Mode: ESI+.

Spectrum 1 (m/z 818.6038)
(184.073, 999) <C5H15NO4P+>
(86.097, 235) <C5H12N+>
(146.982, 126)
(125.000, 57) <C2H6O4P+>
(185.077, 56)
(57.071, 37)
(104.107, 33)
(71.086, 32)
(69.071, 31)
(759.530, 27)
(60.082, 26)
(83.086, 25)
(85.102, 25)
(71.074, 24)
(758.518, 24)
(502.330, 24)
(97.102, 23)
Interpretation: Ion C48H85NO7P+, likely [M+H]+ of C48H84NO7P; structure open. Likely class: Glycerophospholipids. (p = 0.88). Elutes at 7.7 min.

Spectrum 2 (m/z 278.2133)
(278.212, 999) <C17H28NO2+ (precursor)>
(166.086, 639) <C9H12NO2+ (piece *OC(=O)c1ccc(N(C)C)cc1)>
(149.023, 377)
(151.063, 146) <C8H9NO2+•>
(57.071, 77) <C4H9+ (piece *CCCC)>
(81.070, 50) <C6H9+>
(167.090, 48)
(204.044, 44)
(59.050, 42) <C3H7O+>
(235.169, 42) <C15H23O2+ (C2H5N lost)>
(109.101, 41) <C8H13+>
(95.086, 36) <C7H11+>
(67.055, 29) <C5H7+>
(105.070, 26) <C8H9+>
(71.086, 25)
(107.086, 25)
(91.055, 24)
(87.045, 24)
Interpretation: [M+H]+ of C17H27NO2, probably 2-Ethylhexyl 4-(dimethylamino)benzoate, CCCCC(CC)COC(=O)c1ccc(N(C)C)cc1. Likely class: Benzene and substituted derivatives. (p = 0.77). Elutes at 8.1 min.
Candidates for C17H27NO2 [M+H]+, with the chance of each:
2-Ethylhexyl 4-(dimethylamino)benzoate, CCCCC(CC)COC(=O)c1ccc(N(C)C)cc1: 77%
octyl 4-(dimethylamino)benzoate, CCCCCCCCOC(=O)c1ccc(N(C)C)cc1: 8%
other: 15%

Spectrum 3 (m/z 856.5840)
(146.982, 999) <C2H5NaO4P+>
(86.097, 738) <C5H12N+>
(673.517, 643)
(184.073, 449)
(674.520, 247)
(797.509, 240) <C45H75NaO8P+ (C3H9N lost)>
(856.584, 135) <C48H84NNaO8P+ (precursor)>
(798.512, 102)
(95.086, 91) <C7H11+>
(71.074, 79)
(81.070, 77) <C6H9+>
(91.055, 75) <C7H7+>
(67.055, 69) <C5H7+>
(305.980, 68)
(651.533, 64)
(71.086, 63) <C5H11+>
(104.107, 63) <C5H14NO+>
(79.055, 50) <C6H7+>
Interpretation: Probably PC 40:6, C48H84NO8P, as [M+Na]+. (p = 0.81). Elutes at 8.2 min.

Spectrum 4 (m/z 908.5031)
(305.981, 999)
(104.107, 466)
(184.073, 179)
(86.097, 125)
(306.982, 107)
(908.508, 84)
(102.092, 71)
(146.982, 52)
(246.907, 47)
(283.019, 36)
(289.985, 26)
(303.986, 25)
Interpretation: By mass alone: 104.107 C5H14NO+, 86.097 C5H12N+. Possible markers: 104.107 (choline). No confident formula. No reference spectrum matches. Elutes at 8.2 min.

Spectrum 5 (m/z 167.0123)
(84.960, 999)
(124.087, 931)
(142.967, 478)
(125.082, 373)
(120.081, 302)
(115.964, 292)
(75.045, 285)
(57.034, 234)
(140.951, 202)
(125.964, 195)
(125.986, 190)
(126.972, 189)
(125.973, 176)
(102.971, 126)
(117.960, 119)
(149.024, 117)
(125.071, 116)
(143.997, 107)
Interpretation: Reads as inorganic or metal-containing ion. This scan alone may not settle the call. (p = 0.71). Elutes at 8.3 min.

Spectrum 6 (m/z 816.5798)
(184.073, 999) <C5H15NO4P+>
(86.097, 217) <C5H12N+>
(185.077, 139)
(146.982, 83)
(125.000, 61) <C2H6O4P+>
(186.078, 45)
(57.071, 28)
(71.086, 28)
(502.329, 28)
(60.082, 27)
(757.514, 24)
(104.107, 24)
(69.071, 20)
Interpretation: Best ion formula, uncertain: C44H83NO10P+. (p = 0.81). Elutes at 8.4 min.

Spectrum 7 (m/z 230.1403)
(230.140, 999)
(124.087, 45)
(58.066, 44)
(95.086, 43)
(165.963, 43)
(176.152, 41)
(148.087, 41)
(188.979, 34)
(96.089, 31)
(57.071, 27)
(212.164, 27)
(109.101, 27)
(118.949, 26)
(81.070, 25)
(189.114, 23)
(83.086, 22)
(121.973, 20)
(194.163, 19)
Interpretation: Best ion formula, uncertain: C12H16N5+. The call may need more than this one scan. Elutes at 8.5 min.

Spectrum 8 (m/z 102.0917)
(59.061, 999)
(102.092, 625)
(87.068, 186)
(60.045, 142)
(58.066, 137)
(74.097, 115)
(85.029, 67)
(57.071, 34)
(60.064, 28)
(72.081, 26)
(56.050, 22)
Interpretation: Best ion formula, uncertain: C5H12NO+. Elutes at 8.6 min.

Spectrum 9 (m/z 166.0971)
(124.087, 999) <C6H10N3+ (C2H2O lost)>
(166.097, 704) <C8H12N3O+ (precursor)>
(125.082, 313)
(148.087, 310) <C8H10N3+ (H2O lost)>
(142.967, 224)
(115.964, 199)
(120.081, 185)
(84.960, 170)
(107.061, 165) <C6H7N2+ (C2H5NO lost)>
(75.045, 140)
(83.061, 133) <C4H7N2+ (C4H5NO lost)>
(57.034, 122) <C3H5O+>
(125.973, 100)
(125.071, 91) <C6H9N2O+ (C2H3N lost)>
(84.045, 91) <C4H6NO+ (C4H6N2 lost)>
(116.972, 61)
(59.061, 60) <C2H7N2+>
(149.024, 60)
Interpretation: Ion C8H12N3O+, likely [M+H]+ of C8H11N3O; structure open. (p = 0.83). Elutes at 8.7 min.
Candidates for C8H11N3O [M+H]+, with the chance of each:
CC(=O)Nc1cc(C)cc(N)n1 (in silico): 5%
CC(=O)Nc1c(N)cccc1N (in silico): 3%
CC(=O)Nc1ccc(C)c(N)n1 (in silico): 3%
CC(=O)Nc1nc(N)ccc1C (in silico): 3%
other: 86%

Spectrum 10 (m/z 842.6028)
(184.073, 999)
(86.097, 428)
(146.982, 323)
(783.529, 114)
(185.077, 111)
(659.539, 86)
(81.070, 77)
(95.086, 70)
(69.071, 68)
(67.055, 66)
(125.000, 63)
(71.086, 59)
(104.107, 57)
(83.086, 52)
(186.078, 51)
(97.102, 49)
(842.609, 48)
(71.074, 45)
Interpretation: Precursor loses C3H9N to 783.529. By mass alone: 104.107 C5H14NO+, 95.086 C7H11+, 86.097 C5H12N+, 83.086 C6H11+, 81.070 C6H9+, 71.086 C5H11+, 69.071 C5H9+, 67.055 C5H7+. No confident formula. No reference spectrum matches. Elutes at 8.7 min.

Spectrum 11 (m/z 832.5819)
(146.982, 999) <C2H5NaO4P+>
(86.097, 648) <C5H12N+>
(649.517, 500)
(184.073, 252)
(650.519, 176)
(773.510, 165) <C43H75NaO8P+ (C3H9N lost)>
(832.583, 115) <C46H84NNaO8P+ (precursor)>
(95.086, 83) <C7H11+>
(341.305, 82) <C21H41O3+>
(81.070, 70) <C6H9+>
(71.074, 67)
(71.086, 64) <C5H11+>
(774.511, 59)
(91.055, 57) <C7H7+>
(67.055, 47) <C5H7+>
(119.086, 43) <C9H11+>
(85.102, 43) <C6H13+>
(489.238, 39)
Interpretation: Ion C46H84NNaO8P+, likely [M+Na]+ of C46H84NO8P; structure open. Likely class: Glycerophospholipids. (p = 0.85). Elutes at 8.8 min.

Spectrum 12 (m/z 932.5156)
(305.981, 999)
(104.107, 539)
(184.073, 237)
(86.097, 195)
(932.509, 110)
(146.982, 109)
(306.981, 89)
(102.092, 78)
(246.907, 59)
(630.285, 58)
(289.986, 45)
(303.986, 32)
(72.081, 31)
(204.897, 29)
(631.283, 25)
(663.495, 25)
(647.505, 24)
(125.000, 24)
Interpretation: By mass alone: 104.107 C5H14NO+, 86.097 C5H12N+. Possible markers: 104.107 (choline). No confident formula. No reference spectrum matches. Elutes at 9.1 min.

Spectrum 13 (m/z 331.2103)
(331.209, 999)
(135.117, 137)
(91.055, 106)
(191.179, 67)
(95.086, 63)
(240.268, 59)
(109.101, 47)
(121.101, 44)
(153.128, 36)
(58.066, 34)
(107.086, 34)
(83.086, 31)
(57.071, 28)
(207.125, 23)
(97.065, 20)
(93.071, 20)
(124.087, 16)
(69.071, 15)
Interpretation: By mass alone: 135.117 C10H15+, 121.101 C9H13+, 109.101 C8H13+, 107.086 C8H11+, 95.086 C7H11+, 93.071 C7H9+, 91.055 C7H7+, 83.086 C6H11+, 69.071 C5H9+, 58.066 C3H8N+, 57.071 C4H9+. Possible markers: 91.055 (benzyl or tropylium). No confident formula. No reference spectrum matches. Elutes at 9.2 min.

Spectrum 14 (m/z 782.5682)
(146.982, 999) <C2H5NaO4P+>
(184.073, 576)
(86.097, 471) <C5H12N+>
(599.501, 182)
(95.086, 87) <C7H11+>
(577.519, 86)
(723.494, 78) <C39H73NaO8P+ (C3H9N lost)>
(81.070, 68) <C6H9+>
(600.505, 60)
(782.567, 60) <C42H82NNaO8P+ (precursor)>
(57.071, 60) <C4H9+>
(83.086, 58) <C6H11+>
(71.086, 53) <C5H11+>
(69.071, 50) <C5H9+>
(71.074, 44)
(109.102, 43) <C8H13+>
(67.055, 37)
(97.102, 36)
Interpretation: Ion C42H82NNaO8P+, likely [M+Na]+ of C42H82NO8P; structure open. Likely class: Glycerophospholipids. (p = 0.73). Elutes at 9.3 min.

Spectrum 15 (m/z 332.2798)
(135.117, 999) <C10H15+>
(91.055, 783) <C7H7+>
(240.269, 506) <C16H34N+ (C2H4O4 lost)>
(191.179, 440)
(95.086, 428) <C7H11+>
(109.102, 304) <C8H13+>
(107.086, 291) <C8H11+>
(58.066, 268)
(121.101, 264) <C9H13+>
(153.127, 242) <C10H17O+>
(83.086, 189) <C6H11+>
(57.071, 154) <C4H9+>
(149.133, 114) <C11H17+>
(93.070, 111) <C7H9+>
(119.086, 110) <C9H11+>
(97.065, 109) <C6H9O+>
(69.071, 107) <C5H9+>
(136.120, 102)
Interpretation: Best ion formula, uncertain: C18H38NO4+. The call may need more than this one scan. (p = 0.66). Elutes at 9.3 min.

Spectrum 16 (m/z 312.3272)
(312.327, 999) <C20H42NO+ (precursor)>
(88.076, 71) <C4H10NO+>
(91.055, 52)
(57.071, 47) <C4H9+>
(102.092, 42) <C5H12NO+>
(71.086, 33) <C5H11+>
(83.086, 32) <C6H11+>
(69.071, 30) <C5H9+>
(95.086, 28) <C7H11+>
(73.029, 27)
(97.102, 25) <C7H13+>
(81.071, 21) <C6H9+>
(85.102, 20) <C6H13+>
(116.107, 19) <C6H14NO+>
(149.023, 18)
(89.060, 18)
(74.061, 17) <C3H8NO+>
(109.101, 17) <C8H13+>
Interpretation: A weak lead: FA 20:0 amide, C20H41NO, [M+H]+. (p = 0.56). Elutes at 9.5 min.

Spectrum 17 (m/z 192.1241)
(192.125, 999) <C9H14N5+ (precursor)>
(151.098, 458) <C7H11N4+ (C2H3N lost)>
(150.102, 386) <C8H12N3+ (CH2N2 lost)>
(149.082, 357) <C7H9N4+ (C2H5N lost)>
(135.117, 349)
(110.072, 324) <C5H8N3+ (C4H6N2 lost)>
(109.076, 287) <C6H9N2+ (C3H5N3 lost)>
(175.098, 228) <C9H11N4+ (NH3 lost)>
(111.092, 169) <C6H11N2+ (C3H3N3 lost)>
(107.086, 160)
(134.071, 148) <C7H8N3+ (C2H6N2 lost)>
(112.087, 146) <C5H10N3+ (C4H4N2 lost)>
(108.905, 146)
(124.087, 144) <C6H10N3+ (C3H4N2 lost)>
(111.080, 124)
(121.101, 119)
(83.061, 112) <C4H7N2+>
(148.087, 110) <C8H10N3+ (CH4N2 lost)>
Interpretation: Best ion formula, uncertain: C9H14N5+. (p = 0.88). Elutes at 9.7 min.

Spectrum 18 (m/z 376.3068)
(135.117, 999) <C10H15+>
(151.097, 622) <C6H15O4+>
(95.086, 441) <C7H11+>
(191.180, 382) <C14H23+>
(109.101, 327) <C8H13+>
(89.060, 325)
(121.101, 284) <C9H13+>
(107.086, 250) <C8H11+>
(57.071, 247) <C4H9+>
(153.127, 230) <C10H17O+>
(83.086, 183) <C6H11+>
(133.086, 180)
(93.070, 145) <C7H9+>
(149.133, 116) <C11H17+>
(69.071, 111) <C5H9+>
(156.139, 101) <C9H18NO+>
(136.121, 97)
(209.191, 95)
Interpretation: Ion C20H42NO5+, likely [M+NH4]+ of C20H38O5; structure open. (p = 0.88). Elutes at 9.7 min.

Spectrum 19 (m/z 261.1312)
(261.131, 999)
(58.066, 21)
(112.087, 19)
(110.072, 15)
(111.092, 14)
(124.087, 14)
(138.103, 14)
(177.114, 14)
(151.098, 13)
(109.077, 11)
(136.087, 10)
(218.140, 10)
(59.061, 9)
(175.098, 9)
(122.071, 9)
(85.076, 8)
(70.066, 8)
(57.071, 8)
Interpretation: By mass alone: 136.087 C7H10N3+, 124.087 C6H10N3+, 122.071 C6H8N3+, 111.092 C6H11N2+, 109.077 C6H9N2+, 85.076 C4H9N2+, 70.066 C4H8N+, 59.061 C2H7N2+, 58.066 C3H8N+, 57.071 C4H9+. Possible markers: 70.066 (proline immonium). No confident formula. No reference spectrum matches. Elutes at 9.8 min.

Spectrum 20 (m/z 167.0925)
(125.082, 999) <C5H9N4+ (C2H2O lost)>
(124.087, 458) <C6H10N3+ (HNCO lost)>
(150.103, 163)
(167.092, 159) <C7H11N4O+ (precursor)>
(109.076, 144) <C6H9N2+ (CH2N2O lost)>
(59.061, 70) <C2H7N2+>
(111.092, 65) <C6H11N2+ (CN2O lost)>
(126.103, 62)
(83.061, 61) <C4H7N2+ (C3H4N2O lost)>
(123.092, 51)
(85.077, 47) <C4H9N2+ (C3H2N2O lost)>
(97.077, 46) <C5H9N2+ (C2H2N2O lost)>
(70.066, 46) <C4H8N+ (C3H3N3O lost)>
(125.107, 45)
(56.050, 45) <C3H6N+>
(126.086, 42)
(122.072, 39)
(126.066, 39)
Interpretation: Ion C7H11N4O+, likely [M+H]+ of C7H10N4O; structure open. Likely class: Organonitrogen compounds. (p = 0.89). Elutes at 10.0 min.
Candidates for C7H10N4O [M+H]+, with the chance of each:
CC(=O)Nc1nc(C)nc(C)n1 (in silico): 9%
CC(=O)Nc1nnc(C)c(C)n1 (in silico): 5%
N-(4-amino-2-methylpyrimidin-5-yl)acetamide, CC(=O)Nc1cnc(C)nc1N: 4%
other: 82%

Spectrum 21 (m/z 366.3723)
(366.373, 999) <C24H48NO+ (precursor)>
(83.086, 543) <C6H11+>
(97.102, 532) <C7H13+>
(69.071, 477) <C5H9+>
(57.071, 388) <C4H9+>
(349.347, 356) <C24H45O+ (NH3 lost)>
(95.086, 328) <C7H11+>
(81.070, 323) <C6H9+>
(71.086, 314) <C5H11+>
(111.117, 266) <C8H15+>
(109.102, 253) <C8H13+>
(331.336, 227) <C24H43+ (H2O + NH3 lost)>
(135.117, 216) <C10H15+>
(121.102, 202) <C9H13+>
(55.055, 194) <C4H7+>
(149.133, 174) <C11H17+>
(100.076, 172) <C5H10NO+>
(114.092, 168) <C6H12NO+>
Interpretation: Ion C24H48NO+, likely [M+H]+ of C24H47NO; structure open. (p = 0.95). Elutes at 10.0 min.

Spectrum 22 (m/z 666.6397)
(311.294, 999) <C20H39O2+>
(312.298, 157)
(666.640, 136) <C42H84NO4+ (precursor)>
(59.050, 53) <C3H7O+>
(57.071, 30)
Interpretation: [M]+ of C42H84NO4; a weak lead is dimethylbis[2-(octadecanoyloxy)ethyl]azanium, CCCCCCCCCCCCCCCCCC(=O)OCC[N+](C)(C)CCOC(=O)CCCCCCCCCCCCCCCCC or something close to it. (p = 0.57). Elutes at 10.3 min.
Candidates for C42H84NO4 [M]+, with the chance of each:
dimethylbis[2-(octadecanoyloxy)ethyl]azanium, CCCCCCCCCCCCCCCCCC(=O)OCC[N+](C)(C)CCOC(=O)CCCCCCCCCCCCCCCCC: 57%
other: 43%

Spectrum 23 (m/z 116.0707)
(70.066, 999) <C4H8N+ (CH2O2 lost)>
(73.077, 547)
(75.056, 506)
(60.045, 422) <C2H6NO+ (C3H4O lost)>
(116.071, 402) <C5H10NO2+ (precursor)>
(59.037, 372)
(72.081, 301) <C4H10N+ (CO2 lost)>
(67.030, 294)
(82.053, 292)
(69.071, 278)
(74.061, 270) <C3H8NO+ (C2H2O lost)>
(59.061, 249)
(56.050, 243) <C3H6N+ (C2H4O2 lost)>
(58.066, 235) <C3H8N+ (C2H2O2 lost)>
(85.040, 218)
(88.040, 208) <C3H6NO2+ (C2H4 lost)>
(73.040, 187)
(98.097, 183)
Interpretation: Tentatively Proline, O=C(O)C1CCCN1 (C5H9NO2, [M+H]+). (p = 0.62). Elutes at 11.0 min.
Candidates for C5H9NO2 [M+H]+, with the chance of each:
Proline, O=C(O)C1CCCN1: 62%
2-(prop-1-enylamino)acetic acid, CC=CNCC(=O)O: 5%
other: 33%

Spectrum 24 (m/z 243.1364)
(202.109, 999) <C10H12N5+ (C2H3N lost)>
(161.082, 760) <C8H9N4+ (C4H6N2 lost)>
(220.120, 588)
(243.137, 295) <C12H15N6+ (precursor)>
(107.967, 243)
(226.181, 228)
(179.093, 133)
(226.216, 120)
(203.114, 113)
(90.977, 90)
(106.951, 68)
(120.056, 65) <C6H6N3+>
(200.093, 63) <C10H10N5+ (C2H5N lost)>
(221.123, 61)
(95.086, 60) <C7H11+>
(201.115, 51) <C11H13N4+ (CH2N2 lost)>
(162.087, 48)
(163.098, 48) <C8H11N4+ (C4H4N2 lost)>
Interpretation: Best ion formula, uncertain: C12H15N6+. This ion alone may not settle the call. (p = 0.85). Elutes at 11.1 min.

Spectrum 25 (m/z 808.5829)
(146.982, 999) <C2H5NaO4P+>
(86.097, 415) <C5H12N+>
(625.517, 268)
(749.510, 107) <C41H75NaO8P+ (C3H9N lost)>
(808.583, 102) <C44H84NNaO8P+ (precursor)>
(95.086, 102) <C7H11+>
(81.071, 100) <C6H9+>
(626.521, 90)
(603.536, 84)
(67.055, 64) <C5H7+>
(71.086, 51) <C5H11+>
(57.071, 48) <C4H9+>
(109.102, 47) <C8H13+>
(750.515, 44)
(71.074, 43)
(85.102, 33)
(604.539, 29)
(188.009, 28)
Interpretation: Best ion formula, uncertain: C44H84NNaO8P+. Likely class: Glycerophospholipids. (p = 0.77). Elutes at 11.5 min.

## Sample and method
Mass spectrometer: Q Exactive
Run details: method: polar-C18, positive PRM, Q Exactive Plus; run type: blank
Title: Massive UTEP BB Pos PRM 04192019
